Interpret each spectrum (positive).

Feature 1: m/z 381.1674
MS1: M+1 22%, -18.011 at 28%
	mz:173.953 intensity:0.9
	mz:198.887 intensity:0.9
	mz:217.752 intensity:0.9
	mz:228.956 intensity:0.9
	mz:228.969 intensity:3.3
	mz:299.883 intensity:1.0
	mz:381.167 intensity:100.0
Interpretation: Best ion formula, uncertain: C21H26NaO5+. This ion alone may not settle the call. Observed at 11.7 min. CE 23.

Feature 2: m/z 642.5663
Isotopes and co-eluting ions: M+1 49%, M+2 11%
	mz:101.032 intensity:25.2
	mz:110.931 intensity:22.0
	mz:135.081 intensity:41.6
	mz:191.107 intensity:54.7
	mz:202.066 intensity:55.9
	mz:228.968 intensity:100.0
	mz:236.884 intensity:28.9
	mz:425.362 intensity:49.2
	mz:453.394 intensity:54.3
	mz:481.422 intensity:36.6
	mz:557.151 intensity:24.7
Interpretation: Best ion formula, uncertain: C38H76NO6+. Observed at 11.7 min. CE 23.

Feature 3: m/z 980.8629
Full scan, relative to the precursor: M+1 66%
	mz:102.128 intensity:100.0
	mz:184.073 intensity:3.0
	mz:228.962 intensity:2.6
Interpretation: Best ion formula, uncertain: C63H114NO6+. (p = 0.57). Observed at 11.7 min. CE 23.

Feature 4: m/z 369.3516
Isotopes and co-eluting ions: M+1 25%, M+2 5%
	mz:57.070 intensity:5.3 annotation:C4H9+
	mz:71.086 intensity:1.0 annotation:C5H11+
	mz:81.070 intensity:4.2 annotation:C6H9+
	mz:83.086 intensity:0.9 annotation:C6H11+
	mz:95.086 intensity:1.6 annotation:C7H11+
	mz:97.101 intensity:1.2 annotation:C7H13+
	mz:99.080 intensity:1.6
	mz:109.101 intensity:3.0 annotation:C8H13+
	mz:127.112 intensity:9.0
	mz:135.117 intensity:3.1 annotation:C10H15+
	mz:147.117 intensity:4.8 annotation:C11H15+
	mz:149.133 intensity:1.5 annotation:C11H17+
	mz:161.132 intensity:4.7 annotation:C12H17+
	mz:175.148 intensity:2.5 annotation:C13H19+
	mz:189.164 intensity:1.4 annotation:C14H21+
	mz:203.179 intensity:1.5 annotation:C15H23+
	mz:215.179 intensity:1.7 annotation:C16H23+
	mz:217.195 intensity:1.1 annotation:C16H25+
	mz:219.210 intensity:0.9 annotation:C16H27+
	mz:229.195 intensity:1.0 annotation:C17H25+
	mz:233.227 intensity:1.7 annotation:C17H29+
	mz:243.211 intensity:2.4 annotation:C18H27+
	mz:247.242 intensity:1.0 annotation:C18H31+
	mz:257.227 intensity:1.5 annotation:C19H29+
	mz:259.242 intensity:1.6 annotation:C19H31+
	mz:273.258 intensity:1.2 annotation:C20H33+
	mz:287.273 intensity:1.5 annotation:C21H35+
	mz:369.351 intensity:100.0 annotation:C27H45+ precursor
Interpretation: Composition C27H45+; not identified further. (p = 1.00). Observed at 11.7 min. CE 23.

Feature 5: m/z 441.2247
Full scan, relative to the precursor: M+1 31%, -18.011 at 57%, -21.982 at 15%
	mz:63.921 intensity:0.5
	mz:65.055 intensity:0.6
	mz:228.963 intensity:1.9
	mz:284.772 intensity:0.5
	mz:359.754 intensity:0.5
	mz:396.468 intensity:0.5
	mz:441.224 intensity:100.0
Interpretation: Best ion formula, uncertain: C24H34NaO6+. This ion alone may not settle the call. Observed at 11.7 min. CE 23.

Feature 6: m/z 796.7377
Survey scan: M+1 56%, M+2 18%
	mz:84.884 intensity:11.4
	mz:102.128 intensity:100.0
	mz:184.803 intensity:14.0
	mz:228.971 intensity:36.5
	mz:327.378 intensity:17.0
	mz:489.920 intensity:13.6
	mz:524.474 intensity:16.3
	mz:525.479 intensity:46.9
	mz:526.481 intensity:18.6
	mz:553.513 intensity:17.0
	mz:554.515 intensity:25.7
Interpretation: Composition C49H98NO6+; not identified further. A better scan would help confirm this. Observed at 11.7 min. CE 23.

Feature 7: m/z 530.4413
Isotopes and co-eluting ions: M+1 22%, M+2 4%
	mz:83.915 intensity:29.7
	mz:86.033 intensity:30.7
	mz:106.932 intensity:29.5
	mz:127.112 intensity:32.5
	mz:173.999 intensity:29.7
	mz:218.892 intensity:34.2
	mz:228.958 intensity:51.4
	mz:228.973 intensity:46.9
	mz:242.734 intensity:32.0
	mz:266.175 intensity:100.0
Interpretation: Best ion formula, uncertain: C30H60NO6+. A better scan would help confirm this. Much of the strong signal is not assigned to this ion. Observed at 11.7 min. CE 23.

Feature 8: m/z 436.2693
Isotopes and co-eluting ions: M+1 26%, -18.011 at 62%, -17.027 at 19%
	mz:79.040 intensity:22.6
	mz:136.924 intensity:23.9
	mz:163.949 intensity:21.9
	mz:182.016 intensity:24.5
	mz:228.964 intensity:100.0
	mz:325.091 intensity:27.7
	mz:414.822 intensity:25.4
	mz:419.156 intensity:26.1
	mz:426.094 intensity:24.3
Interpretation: Best ion formula, uncertain: C24H38NO6+. A better scan would help confirm this. Much of the strong signal is not assigned to this ion. Observed at 11.7 min. CE 23.

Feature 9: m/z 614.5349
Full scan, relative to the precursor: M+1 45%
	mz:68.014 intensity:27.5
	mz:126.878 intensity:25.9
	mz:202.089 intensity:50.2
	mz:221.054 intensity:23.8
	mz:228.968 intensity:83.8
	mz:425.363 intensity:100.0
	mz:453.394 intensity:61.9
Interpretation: Best ion formula, uncertain: C36H72NO6+. Observed at 11.8 min. CE 23.

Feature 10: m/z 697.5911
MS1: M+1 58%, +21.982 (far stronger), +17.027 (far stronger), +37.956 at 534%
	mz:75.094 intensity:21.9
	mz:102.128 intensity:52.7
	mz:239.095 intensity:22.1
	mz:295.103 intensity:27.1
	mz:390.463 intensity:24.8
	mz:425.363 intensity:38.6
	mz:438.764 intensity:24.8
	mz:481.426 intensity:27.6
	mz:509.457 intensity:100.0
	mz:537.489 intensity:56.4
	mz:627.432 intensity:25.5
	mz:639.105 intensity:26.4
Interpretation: Best ion formula, uncertain: C49H77O2+. This ion alone may not settle the call. Much of the strong signal is not assigned to this ion. Observed at 11.8 min. CE 23.

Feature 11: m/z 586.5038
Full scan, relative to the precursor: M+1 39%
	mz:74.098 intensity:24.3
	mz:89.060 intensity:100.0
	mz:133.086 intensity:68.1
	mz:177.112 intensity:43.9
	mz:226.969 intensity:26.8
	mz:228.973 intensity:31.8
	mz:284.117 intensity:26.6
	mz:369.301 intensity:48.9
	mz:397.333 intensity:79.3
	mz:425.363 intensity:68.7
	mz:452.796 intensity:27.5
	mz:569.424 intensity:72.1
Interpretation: Best ion formula, uncertain: C34H68NO6+. Observed at 11.8 min. CE 23.

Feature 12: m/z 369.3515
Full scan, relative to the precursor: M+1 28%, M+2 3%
	mz:57.070 intensity:88.2 annotation:C4H9+
	mz:81.070 intensity:59.6 annotation:C6H9+
	mz:95.086 intensity:45.5 annotation:C7H11+
	mz:109.101 intensity:50.6 annotation:C8H13+
	mz:110.104 intensity:30.5
	mz:123.117 intensity:34.9 annotation:C9H15+
	mz:127.112 intensity:92.0
	mz:128.115 intensity:67.8
	mz:135.117 intensity:81.2 annotation:C10H15+
	mz:136.120 intensity:40.6
	mz:147.117 intensity:100.0 annotation:C11H15+
	mz:148.120 intensity:47.2
	mz:149.132 intensity:36.5 annotation:C11H17+
	mz:161.132 intensity:97.9 annotation:C12H17+
	mz:162.136 intensity:74.5
	mz:175.148 intensity:31.1 annotation:C13H19+
	mz:176.151 intensity:39.0
	mz:189.163 intensity:30.3 annotation:C14H21+
	mz:190.167 intensity:42.5
	mz:216.183 intensity:34.6
	mz:234.230 intensity:34.7
	mz:243.211 intensity:42.9 annotation:C18H27+
	mz:244.214 intensity:46.4
	mz:258.230 intensity:36.8
	mz:260.245 intensity:45.4
	mz:274.261 intensity:36.6
	mz:288.277 intensity:49.0
	mz:369.352 intensity:41.0 annotation:C27H45+ precursor
Interpretation: [M+H-H2O]+ of C27H46O; a weak lead is Cholesterol, CC(C)CCCC(C)C1CCC2C3CC=C4CC(O)CCC4(C)C3CCC12C or something close to it. A better scan would help confirm this. (p = 0.52). Observed at 11.8 min. CE 23.
Ranked candidates: Cholesterol, CC(C)CCCC(C)C1CCC2C3CC=C4CC(O)CCC4(C)C3CCC12C as [M+H-H2O]+ (8%); Cholesta-3,5-diene, CC(C)CCCC(C)C1CCC2C3CC=C4C=CCCC4(C)C3CCC12C as [M+H]+ (3%); CC(C)=CCCC(C)C1CCC2C3CC=C4CCCCC4(C)C3CCC12C as [M+H]+ (3%); something else (86%)

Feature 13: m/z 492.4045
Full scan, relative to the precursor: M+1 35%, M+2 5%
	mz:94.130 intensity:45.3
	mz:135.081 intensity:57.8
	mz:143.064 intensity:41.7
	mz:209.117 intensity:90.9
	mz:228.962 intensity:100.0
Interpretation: Best ion formula, uncertain: C30H54NO4+. A better scan would help confirm this. Observed at 11.8 min. CE 23.

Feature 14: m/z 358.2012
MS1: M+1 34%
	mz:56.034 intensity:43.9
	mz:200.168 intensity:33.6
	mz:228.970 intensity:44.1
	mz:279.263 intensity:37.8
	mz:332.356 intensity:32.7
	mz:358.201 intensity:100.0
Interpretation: Best ion formula, uncertain: C21H28NO4+. Observed at 11.8 min. CE 23.

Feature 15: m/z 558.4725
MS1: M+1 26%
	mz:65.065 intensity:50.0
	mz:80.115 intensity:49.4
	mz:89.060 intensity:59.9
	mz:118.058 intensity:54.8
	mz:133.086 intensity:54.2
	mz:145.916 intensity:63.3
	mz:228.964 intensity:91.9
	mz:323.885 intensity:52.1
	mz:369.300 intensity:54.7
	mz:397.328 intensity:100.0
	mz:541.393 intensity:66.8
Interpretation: Composition C32H64NO6+; not identified further. A better scan would help confirm this. Much of the strong signal is not assigned to this ion. Observed at 11.8 min. CE 23.

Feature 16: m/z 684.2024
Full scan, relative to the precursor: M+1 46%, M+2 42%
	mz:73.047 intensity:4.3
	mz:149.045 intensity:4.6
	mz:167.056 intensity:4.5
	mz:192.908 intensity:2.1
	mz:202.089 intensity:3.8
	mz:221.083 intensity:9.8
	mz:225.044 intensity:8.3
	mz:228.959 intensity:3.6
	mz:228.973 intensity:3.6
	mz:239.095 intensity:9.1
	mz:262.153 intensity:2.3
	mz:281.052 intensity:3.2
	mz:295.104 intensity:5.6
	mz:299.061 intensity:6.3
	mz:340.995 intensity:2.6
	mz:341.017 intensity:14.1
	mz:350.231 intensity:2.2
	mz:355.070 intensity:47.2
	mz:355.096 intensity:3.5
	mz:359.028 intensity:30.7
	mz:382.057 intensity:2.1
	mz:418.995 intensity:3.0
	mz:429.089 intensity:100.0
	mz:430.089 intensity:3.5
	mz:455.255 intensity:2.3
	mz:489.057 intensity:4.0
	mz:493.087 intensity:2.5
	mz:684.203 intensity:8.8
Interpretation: Likely siloxane background ion. (p = 0.95). Observed at 11.9 min. CE 23.

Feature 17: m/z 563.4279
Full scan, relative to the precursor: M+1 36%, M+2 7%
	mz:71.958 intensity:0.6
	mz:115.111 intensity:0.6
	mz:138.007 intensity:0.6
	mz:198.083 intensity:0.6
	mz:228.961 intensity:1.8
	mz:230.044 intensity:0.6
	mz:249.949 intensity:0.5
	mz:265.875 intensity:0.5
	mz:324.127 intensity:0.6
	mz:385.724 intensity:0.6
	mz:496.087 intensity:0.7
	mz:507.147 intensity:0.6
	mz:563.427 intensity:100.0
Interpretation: Composition C32H60NaO6+; not identified further. This ion alone may not settle the call. Observed at 11.9 min. CE 23.

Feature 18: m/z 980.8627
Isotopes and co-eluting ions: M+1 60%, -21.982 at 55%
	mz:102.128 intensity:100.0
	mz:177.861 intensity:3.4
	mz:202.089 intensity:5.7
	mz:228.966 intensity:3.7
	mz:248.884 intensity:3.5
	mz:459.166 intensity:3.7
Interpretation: Best ion formula, uncertain: C63H114NO6+. (p = 0.68). Observed at 11.9 min. CE 23.

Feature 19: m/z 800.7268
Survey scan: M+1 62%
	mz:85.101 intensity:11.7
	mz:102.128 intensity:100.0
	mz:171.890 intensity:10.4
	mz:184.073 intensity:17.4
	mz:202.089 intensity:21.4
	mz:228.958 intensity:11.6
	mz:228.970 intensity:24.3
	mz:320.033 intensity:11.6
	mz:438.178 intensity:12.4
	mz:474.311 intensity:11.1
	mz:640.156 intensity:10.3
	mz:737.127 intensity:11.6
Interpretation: No confident formula. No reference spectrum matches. Observed at 11.9 min. CE 23.

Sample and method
Organism: Homo sapiens
MS platform: Thermo Orbitrap Exploris 240
Preparation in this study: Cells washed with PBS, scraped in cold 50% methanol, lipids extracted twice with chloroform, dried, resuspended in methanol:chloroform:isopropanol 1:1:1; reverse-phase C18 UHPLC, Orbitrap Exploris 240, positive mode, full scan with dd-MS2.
Study design: Human fibroblasts were infected with HCMV or mock-infected and fed a deuterium-labeled LPC(17:0) tracer or ethanol vehicle. Lipids were extracted at 24, 48 and 72 hours post infection to measure PC synthesis via the Lands cycle.
Sample metadata: strain: HFF-hTERT fibroblasts; treatment: HCMV infection (TB40/E-GFP); time: 72 hours post infection; material: cultured fibroblast cells
Dataset: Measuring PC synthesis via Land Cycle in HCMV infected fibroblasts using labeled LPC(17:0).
